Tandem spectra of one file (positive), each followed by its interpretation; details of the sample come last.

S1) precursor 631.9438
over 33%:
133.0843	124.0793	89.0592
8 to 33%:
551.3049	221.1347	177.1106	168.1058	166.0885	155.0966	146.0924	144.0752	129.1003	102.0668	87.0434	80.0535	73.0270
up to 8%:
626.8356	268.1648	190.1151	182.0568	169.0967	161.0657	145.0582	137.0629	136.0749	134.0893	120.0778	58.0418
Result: By mass alone: 144.0752 C5H10N3O2+, 133.0843 C6H13O3+, 89.0592 C4H9O2+, 87.0434 C4H7O2+. No formula scored well. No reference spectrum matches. RT 5.0 min.

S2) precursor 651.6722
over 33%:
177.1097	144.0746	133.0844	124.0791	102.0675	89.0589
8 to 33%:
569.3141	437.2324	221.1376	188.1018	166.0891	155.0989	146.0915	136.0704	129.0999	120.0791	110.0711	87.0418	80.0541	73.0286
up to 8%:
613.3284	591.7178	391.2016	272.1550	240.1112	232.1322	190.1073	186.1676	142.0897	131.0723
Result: By mass alone: 133.0844 C6H13O3+, 89.0589 C4H9O2+. No formula scored well. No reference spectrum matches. RT 5.0 min.

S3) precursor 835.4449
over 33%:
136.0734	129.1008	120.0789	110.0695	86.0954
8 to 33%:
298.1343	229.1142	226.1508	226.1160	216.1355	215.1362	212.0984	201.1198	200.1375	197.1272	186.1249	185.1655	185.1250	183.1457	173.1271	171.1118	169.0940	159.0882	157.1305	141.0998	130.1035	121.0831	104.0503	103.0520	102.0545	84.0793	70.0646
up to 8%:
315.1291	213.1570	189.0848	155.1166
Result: By mass alone: 155.1166 C8H15N2O+, 86.0954 C5H12N+, 70.0646 C4H8N+. No formula scored well. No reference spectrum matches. RT 5.0 min.

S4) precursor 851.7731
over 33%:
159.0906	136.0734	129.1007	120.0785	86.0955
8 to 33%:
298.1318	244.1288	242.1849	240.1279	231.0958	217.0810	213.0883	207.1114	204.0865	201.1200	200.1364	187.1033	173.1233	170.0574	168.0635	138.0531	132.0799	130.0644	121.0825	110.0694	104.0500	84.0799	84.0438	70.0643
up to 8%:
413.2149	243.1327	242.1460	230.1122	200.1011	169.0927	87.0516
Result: By mass alone: 168.0635 C8H10NO3+, 138.0531 C7H8NO2+, 86.0955 C5H12N+, 84.0799 C5H10N+, 84.0438 C4H6NO+, 70.0643 C4H8N+. No formula scored well. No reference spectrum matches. RT 5.4 min.

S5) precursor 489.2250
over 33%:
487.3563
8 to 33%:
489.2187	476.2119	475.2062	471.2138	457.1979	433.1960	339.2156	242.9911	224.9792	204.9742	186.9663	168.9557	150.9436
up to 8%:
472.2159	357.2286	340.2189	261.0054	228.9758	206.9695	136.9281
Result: Precursor loses H2O to 471.2138, CH4O to 457.1979. No formula scored well. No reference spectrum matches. RT 6.8 min.

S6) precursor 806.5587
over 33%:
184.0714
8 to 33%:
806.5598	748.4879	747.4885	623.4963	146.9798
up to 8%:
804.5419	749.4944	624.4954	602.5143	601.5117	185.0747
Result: C46H81NO8P+; most likely C46H80NO8P as [M+H]+. No structure assigned. RT 9.4 min.
Fragment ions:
  m/z 184.0714 C5H15NO4P+
  m/z 601.5117 C39H69O4+
  m/z 623.4963 C41H67O4+
  m/z 747.4885 C43H72O8P+
  m/z 806.5598 C46H81NO8P+ precursor

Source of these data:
Organism: Homo sapiens
MS platform: impact
Material: intestinal biopsy
Clinical group: inflammatory bowel disease
